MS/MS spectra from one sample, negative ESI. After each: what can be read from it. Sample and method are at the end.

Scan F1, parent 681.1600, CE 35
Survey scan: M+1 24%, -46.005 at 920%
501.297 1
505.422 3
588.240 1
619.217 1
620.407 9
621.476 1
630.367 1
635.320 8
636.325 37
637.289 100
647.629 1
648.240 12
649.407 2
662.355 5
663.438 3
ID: Ion formula probably C30H31O18-. The selected precursor is its M+2 isotope peak. Retention 49.7 min.

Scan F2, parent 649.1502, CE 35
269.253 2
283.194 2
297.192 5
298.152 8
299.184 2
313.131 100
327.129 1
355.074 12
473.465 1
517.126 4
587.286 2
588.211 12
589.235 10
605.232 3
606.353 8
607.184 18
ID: Formula candidates: C28H29N2O16- (score 0.10, explains 53%). Retention 52.5 min.

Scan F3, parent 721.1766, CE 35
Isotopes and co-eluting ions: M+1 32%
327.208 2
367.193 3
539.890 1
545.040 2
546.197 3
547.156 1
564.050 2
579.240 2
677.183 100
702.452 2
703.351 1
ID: Formula candidates: C29H38O19P- (score 0.52, explains 80%). Top candidate: [M-H]- of C29H39O19P. Retention 55.4 min.

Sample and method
Listed for the study as a whole: Petroselinum crispum, blank sample
Acquired on: LTQ-FT (Thermo Fisher Scientific)
Run details: organism: Petroselinum crispum; tissue: shoot; cultivar: Paramount
Title: LC-MS analysis of parsley
Accession: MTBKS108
